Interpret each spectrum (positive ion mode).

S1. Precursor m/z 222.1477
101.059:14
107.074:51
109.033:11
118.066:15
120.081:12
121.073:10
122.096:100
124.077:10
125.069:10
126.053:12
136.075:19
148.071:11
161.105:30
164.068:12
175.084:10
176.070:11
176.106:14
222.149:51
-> Ion formula C13H20NO2+; adduct and structure open. RT = 1.2 min

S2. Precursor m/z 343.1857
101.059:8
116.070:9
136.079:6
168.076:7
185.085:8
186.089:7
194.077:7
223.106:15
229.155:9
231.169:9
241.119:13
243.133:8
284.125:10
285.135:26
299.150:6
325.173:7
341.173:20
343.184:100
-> Small ions: 168.076 C7H10N3O2+, 116.070 C5H10NO2+. RT = 1.1 min

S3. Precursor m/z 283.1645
101.060:8 [C5H9O2+ (C9H14N2O2 lost)]
110.067:3
123.044:5 [C7H7O2+ (C7H16N2O2 lost)]
137.066:4
140.069:3
162.089:4
165.054:24 [C9H9O3+ (C5H14N2O lost)]
165.103:5
176.107:4 [C11H14NO+ (C3H9NO3 lost)]
178.094:4
181.097:5 [C9H13N2O2+ (C5H10O2 lost)]
182.079:3
183.112:59 [C9H15N2O2+ (C5H8O2 lost)]
184.116:5
197.090:3
239.100:4
281.150:4
283.164:100 [C14H23N2O4+ precursor]
-> Tentative composition C14H23N2O4+. RT = 1.0 min

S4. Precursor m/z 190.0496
91.057:7
116.049:65 [C8H6N+ (C2H2O3 lost)]
117.054:9
118.062:19
126.969:7
128.051:16
133.026:7
137.028:9
144.044:100 [C9H6NO+ (CH2O2 lost)]
145.047:16
146.060:9 [C9H8NO+ (CO2 lost)]
148.081:9
162.056:93 [C9H8NO2+ (CO lost)]
162.086:7
163.056:15
166.017:7
168.067:7
190.047:22
-> Ion formula C10H8NO3+; adduct and structure open. This scan alone may not settle the call. RT = 1.3 min.
Candidates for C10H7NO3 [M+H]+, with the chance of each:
- Kynurenic acid, O=C(O)c1cc(=O)c2ccccc2[nH]1, p=32%
- O=Cc1ccnc2c(O)c(O)ccc12 (in silico), p=3%
- other, p=65%

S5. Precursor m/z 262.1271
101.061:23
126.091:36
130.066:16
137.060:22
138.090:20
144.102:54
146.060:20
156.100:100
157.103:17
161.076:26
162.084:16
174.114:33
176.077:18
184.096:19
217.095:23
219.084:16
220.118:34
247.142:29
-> Mass differences fit C2H2O to 220.118. Small ions: 144.102 C7H14NO2+, 126.091 C7H12NO+. RT = 1.4 min

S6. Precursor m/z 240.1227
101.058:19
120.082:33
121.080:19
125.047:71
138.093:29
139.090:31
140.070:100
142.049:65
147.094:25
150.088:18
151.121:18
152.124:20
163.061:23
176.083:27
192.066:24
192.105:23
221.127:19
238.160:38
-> Tentative composition C12H18NO4+. RT = 1.1 min

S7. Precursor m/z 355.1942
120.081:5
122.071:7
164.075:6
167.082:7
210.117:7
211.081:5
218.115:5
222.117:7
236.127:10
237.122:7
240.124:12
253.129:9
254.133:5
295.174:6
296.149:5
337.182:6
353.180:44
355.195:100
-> Mass differences fit C2H4O2 to 295.174. Small ions: 122.071 C6H8N3+, 120.081 C8H10N+. RT = 1.1 min

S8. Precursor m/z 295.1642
101.059:24 [C5H9O2+ (C10H14N2O2 lost)]
120.081:66 [C8H10N+ (C7H13NO4 lost)]
135.092:26 [C8H11N2+ (C7H12O4 lost)]
136.067:29
149.107:100 [C9H13N2+ (C6H10O4 lost)]
162.053:27
166.085:35 [C9H12NO2+ (C6H11NO2 lost)]
167.081:25 [C8H11N2O2+ (C7H12O2 lost)]
174.092:27 [C11H12NO+ (C4H11NO3 lost)]
177.103:67
178.083:54
178.106:25
182.128:30
195.112:47 [C10H15N2O2+ (C5H8O2 lost)]
196.096:51 [C10H14NO3+ (C5H9NO lost)]
197.097:23
293.150:50
295.165:73 [C15H23N2O4+ precursor]
-> Tentative composition C15H23N2O4+. RT = 1.1 min.
Candidates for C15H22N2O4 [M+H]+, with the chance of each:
- methyl 4-amino-N-(tert-butoxycarbonyl)phenylalaninate, COC(=O)C(Cc1ccc(N)cc1)NC(=O)OC(C)(C)C, p=12%
- other, p=88%

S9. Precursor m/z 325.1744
101.059:11 [C5H9O2+]
120.082:6
125.071:45 [C6H9N2O+]
164.108:4
165.104:6
183.108:6
194.115:4
207.111:7
210.111:11
223.121:7
225.123:100 [C11H17N2O3+ (C5H8O2 lost)]
226.126:8
234.146:4
237.123:4
265.167:5
281.189:4
323.158:6
325.175:56 [C16H25N2O5+ precursor]
-> Tentative composition C16H25N2O5+. RT = 1.2 min

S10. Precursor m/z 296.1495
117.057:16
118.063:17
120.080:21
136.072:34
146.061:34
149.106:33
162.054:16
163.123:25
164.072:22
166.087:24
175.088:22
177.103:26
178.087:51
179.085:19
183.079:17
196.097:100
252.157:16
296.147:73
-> Tentative composition C15H22NO5+. This scan alone may not settle the call. RT = 1.2 min

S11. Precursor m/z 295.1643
101.061:35
120.081:100 [C8H10N+ (C7H13NO4 lost)]
136.063:42 [C7H8N2O+•]
141.102:28 [C7H13N2O+ (C8H10O3 lost)]
149.107:69 [C9H13N2+ (C6H10O4 lost)]
162.098:40
164.070:29 [C9H10NO2+ (C6H13NO2 lost)]
166.086:29 [C9H12NO2+ (C6H11NO2 lost)]
177.101:60
178.087:52 [C10H12NO2+ (C5H11NO2 lost)]
182.128:86
195.113:58 [C10H15N2O2+ (C5H8O2 lost)]
196.095:94 [C10H14NO3+ (C5H9NO lost)]
197.035:53
207.116:28
279.133:42 [C14H19N2O4+ (CH4 lost)]
293.147:28
295.164:78 [C15H23N2O4+ precursor]
-> Tentative composition C15H23N2O4+. RT = 1.0 min

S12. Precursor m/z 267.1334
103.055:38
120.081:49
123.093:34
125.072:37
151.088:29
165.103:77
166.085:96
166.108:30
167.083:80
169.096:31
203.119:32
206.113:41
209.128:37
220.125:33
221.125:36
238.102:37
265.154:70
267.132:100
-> Tentative composition C13H19N2O4+. This spectrum alone may not be enough to confirm it. RT = 1.0 min

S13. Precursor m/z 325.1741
101.061:10
107.061:9
125.071:59 [C6H9N2O+]
158.100:6
163.085:6
165.103:7 [C9H13N2O+ (C7H12O4 lost)]
166.084:5
177.105:7
183.112:15 [C9H15N2O2+ (C7H10O3 lost)]
207.112:16 [C11H15N2O2+ (C5H10O3 lost)]
210.110:25
223.118:7
225.122:100 [C11H17N2O3+ (C5H8O2 lost)]
226.126:13
307.161:9
308.162:6
323.160:6
325.174:61 [C16H25N2O5+ precursor]
-> Ion C16H25N2O5+, likely [M+H]+ of C16H24N2O5; structure open. RT = 1.3 min

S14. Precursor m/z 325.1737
120.082:10
125.072:57 [C6H9N2O+]
164.072:10
165.103:17 [C9H13N2O+ (C7H12O4 lost)]
178.089:12
180.110:17
189.092:16
192.101:11 [C11H14NO2+ (C5H11NO3 lost)]
205.099:18
206.089:10
208.105:11
209.130:10
225.122:100 [C11H17N2O3+ (C5H8O2 lost)]
226.129:10
237.123:11 [C12H17N2O3+ (C4H8O2 lost)]
307.136:11
323.157:12
325.175:56 [C16H25N2O5+ precursor]
-> Tentative composition C16H25N2O5+. This scan alone may not settle the call. RT = 1.0 min

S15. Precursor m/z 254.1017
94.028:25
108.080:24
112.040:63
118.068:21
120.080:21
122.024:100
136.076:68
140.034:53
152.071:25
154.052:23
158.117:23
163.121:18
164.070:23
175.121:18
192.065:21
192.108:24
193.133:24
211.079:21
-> Ion C12H16NO5+, likely [M+H]+ of C12H15NO5; structure open. RT = 1.0 min

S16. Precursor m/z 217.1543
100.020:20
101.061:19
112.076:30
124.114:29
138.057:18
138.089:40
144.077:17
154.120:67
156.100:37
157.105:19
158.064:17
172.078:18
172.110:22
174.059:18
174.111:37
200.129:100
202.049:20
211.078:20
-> Ion C10H21N2O3+, likely [M+H]+ of C10H20N2O3; structure open. Much of the strong signal is not assigned to this ion. RT = 1.2 min

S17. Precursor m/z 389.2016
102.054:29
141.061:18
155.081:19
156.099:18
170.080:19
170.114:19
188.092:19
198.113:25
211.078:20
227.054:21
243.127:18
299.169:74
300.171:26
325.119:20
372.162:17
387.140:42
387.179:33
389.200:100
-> Small ions: 102.054 C4H8NO2+. RT = 1.2 min

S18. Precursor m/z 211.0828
94.064:12
96.046:11
108.066:11
109.076:13 [C6H9N2+ (C2H2N2O3 lost)]
111.043:16 [C4H5N3O+•]
111.093:23 [C6H11N2+ (C2N2O3 lost)]
121.077:13 [C7H9N2+ (CH2N2O3 lost)]
126.066:52 [C5H8N3O+ (C3H3NO2 lost)]
138.032:19
139.037:48 [C5H5N3O2+•]
147.091:18
152.068:21 [C6H8N4O+•]
154.061:95 [C6H8N3O2+ (C2H3NO lost)]
183.086:12
196.059:99 [C7H8N4O3+•]
197.059:30
209.128:43
211.082:100 [C8H11N4O3+ precursor]
-> Ion C8H11N4O3+, likely [M+H]+ of C8H10N4O3; structure open. Likely class: Imidazopyrimidines. RT = 1.1 min.
Candidates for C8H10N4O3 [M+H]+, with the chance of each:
- 1,3,7-trimethyluric acid, Cn1c(=O)c2c(nc(O)n2C)n(C)c1=O, p=34%
- 1,7,9-trimethyl-3H-purine-2,6,8-trione, Cn1c(=O)[nH]c2c(c1=O)n(C)c(=O)n2C, p=4%
- 2-methoxy-1,7-dimethyl-9H-purine-6,8-dione, COc1nc2nc(O)n(C)c2c(=O)n1C (in silico), p=3%
- other, p=59%

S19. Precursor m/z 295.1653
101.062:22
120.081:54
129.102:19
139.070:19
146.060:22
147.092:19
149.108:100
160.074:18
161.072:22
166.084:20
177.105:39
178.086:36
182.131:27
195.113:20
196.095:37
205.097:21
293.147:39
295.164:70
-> Tentative composition C15H23N2O4+. This scan alone may not settle the call. RT = 1.0 min

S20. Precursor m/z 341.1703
101.059:14 [C5H9O2+]
123.053:21
126.055:17 [C6H8NO2+]
179.117:11 [C10H15N2O+ (C6H10O5 lost)]
196.107:14
197.128:9 [C10H17N2O2+ (C6H8O4 lost)]
207.104:10
221.126:8
223.107:100 [C11H15N2O3+ (C5H10O3 lost)]
224.107:15 [C15H14NO+ (CH11NO5 lost)]
226.105:20
227.110:10
231.165:21
241.117:63 [C11H17N2O4+ (C5H8O2 lost)]
243.132:9
339.162:8
339.184:13
341.171:83 [C16H25N2O6+ precursor]
-> Ion C16H25N2O6+, likely [M+H]+ of C16H24N2O6; structure open. This scan alone may not settle the call. RT = 1.0 min

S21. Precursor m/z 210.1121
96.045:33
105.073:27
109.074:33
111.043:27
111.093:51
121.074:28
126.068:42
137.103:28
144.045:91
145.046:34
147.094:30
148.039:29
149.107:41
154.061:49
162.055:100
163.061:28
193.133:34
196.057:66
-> Ion C11H16NO3+, likely [M+H]+ of C11H15NO3; structure open. RT = 1.0 min

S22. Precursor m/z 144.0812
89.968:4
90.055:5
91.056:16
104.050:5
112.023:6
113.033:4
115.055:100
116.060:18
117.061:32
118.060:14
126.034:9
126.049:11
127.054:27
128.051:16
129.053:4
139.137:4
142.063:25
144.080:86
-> Tentative composition C10H10N+. This scan alone may not settle the call. RT = 1.3 min

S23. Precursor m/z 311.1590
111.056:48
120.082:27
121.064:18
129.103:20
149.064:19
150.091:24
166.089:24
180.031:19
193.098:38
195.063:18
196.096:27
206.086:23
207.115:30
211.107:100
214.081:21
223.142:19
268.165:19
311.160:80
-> Tentative composition C15H23N2O5+. This scan alone may not settle the call. RT = 1.0 min

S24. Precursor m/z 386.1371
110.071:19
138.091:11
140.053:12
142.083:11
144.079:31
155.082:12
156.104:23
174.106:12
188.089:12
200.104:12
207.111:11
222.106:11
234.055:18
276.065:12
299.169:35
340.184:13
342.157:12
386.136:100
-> Small ions: 155.082 C7H11N2O2+, 110.071 C5H8N3+. RT = 1.3 min

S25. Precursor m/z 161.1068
115.055:19
116.053:9
117.069:19
118.071:4
127.055:8
128.050:5
142.065:4
143.073:51 [C10H9N+•]
144.045:5
144.080:100 [C10H10N+ (NH3 lost)]
145.084:14
-> [M+H]+ of C10H12N2, probably Tryptamine, NCCc1c[nH]c2ccccc12. Likely class: Indoles and derivatives. RT = 1.3 min.
Candidates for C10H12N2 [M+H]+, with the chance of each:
- Tryptamine, NCCc1c[nH]c2ccccc12, p=82%
- other, p=18%

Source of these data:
Organism: Homo sapiens
MS platform: maXis
Method: aqueous extract, maXis
Material: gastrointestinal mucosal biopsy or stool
Study: Human dataset
